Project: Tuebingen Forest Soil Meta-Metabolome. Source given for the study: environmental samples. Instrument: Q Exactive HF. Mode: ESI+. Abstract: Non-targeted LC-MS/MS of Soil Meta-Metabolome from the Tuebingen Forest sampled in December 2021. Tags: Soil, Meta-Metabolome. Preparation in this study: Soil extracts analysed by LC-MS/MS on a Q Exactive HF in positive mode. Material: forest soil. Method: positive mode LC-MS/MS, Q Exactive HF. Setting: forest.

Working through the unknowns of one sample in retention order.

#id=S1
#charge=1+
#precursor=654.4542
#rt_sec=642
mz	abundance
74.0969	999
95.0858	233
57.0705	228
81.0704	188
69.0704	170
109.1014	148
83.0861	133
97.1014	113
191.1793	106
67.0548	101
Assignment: Low-mass fragments fit 109.1014 C8H13+, 97.1014 C7H13+, 95.0858 C7H11+, 81.0704 C6H9+.

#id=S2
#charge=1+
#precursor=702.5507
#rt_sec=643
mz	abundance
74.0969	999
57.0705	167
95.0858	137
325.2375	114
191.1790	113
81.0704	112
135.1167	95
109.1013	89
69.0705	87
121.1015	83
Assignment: Low-mass fragments fit 109.1013 C8H13+, 95.0858 C7H11+, 81.0704 C6H9+.

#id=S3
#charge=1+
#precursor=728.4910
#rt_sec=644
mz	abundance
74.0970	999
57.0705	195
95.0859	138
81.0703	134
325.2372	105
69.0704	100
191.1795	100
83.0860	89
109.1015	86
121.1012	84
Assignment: Low-mass fragments fit 109.1015 C8H13+, 95.0859 C7H11+, 83.0860 C6H11+, 81.0703 C6H9+.

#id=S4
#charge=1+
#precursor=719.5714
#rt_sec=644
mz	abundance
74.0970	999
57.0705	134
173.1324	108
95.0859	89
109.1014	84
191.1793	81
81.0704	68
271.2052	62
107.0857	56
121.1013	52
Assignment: Low-mass fragments fit 109.1014 C8H13+, 107.0857 C8H11+, 95.0859 C7H11+, 81.0704 C6H9+.

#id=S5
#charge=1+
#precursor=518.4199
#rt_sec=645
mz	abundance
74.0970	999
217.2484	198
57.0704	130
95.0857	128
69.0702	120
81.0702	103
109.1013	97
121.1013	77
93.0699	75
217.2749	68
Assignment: Best ion formula, uncertain: C32H56NO4+. Estimated probability 0.57.
Fragment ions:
  57.0704: C4H9+
  69.0702: C5H9+
  74.0970: C4H12N+
  81.0702: C6H9+
  93.0699: C7H9+
  95.0857: C7H11+
  109.1013: C8H13+

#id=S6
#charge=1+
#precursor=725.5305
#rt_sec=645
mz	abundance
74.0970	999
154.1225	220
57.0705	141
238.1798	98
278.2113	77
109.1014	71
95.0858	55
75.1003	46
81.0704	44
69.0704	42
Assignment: Low-mass fragments fit 154.1225 C9H16NO+, 109.1014 C8H13+, 95.0858 C7H11+.

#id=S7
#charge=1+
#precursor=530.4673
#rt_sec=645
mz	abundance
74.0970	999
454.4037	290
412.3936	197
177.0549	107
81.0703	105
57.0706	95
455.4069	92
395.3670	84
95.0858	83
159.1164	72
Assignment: Low-mass fragments fit 95.0858 C7H11+, 81.0703 C6H9+.

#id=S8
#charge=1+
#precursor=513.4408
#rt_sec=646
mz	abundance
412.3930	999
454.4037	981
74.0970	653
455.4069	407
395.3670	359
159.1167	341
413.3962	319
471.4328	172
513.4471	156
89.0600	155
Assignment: Low-mass fragments fit 89.0600 C4H9O2+. Often a marker: 89.0600 (polyethylene glycol unit); isomers are possible.
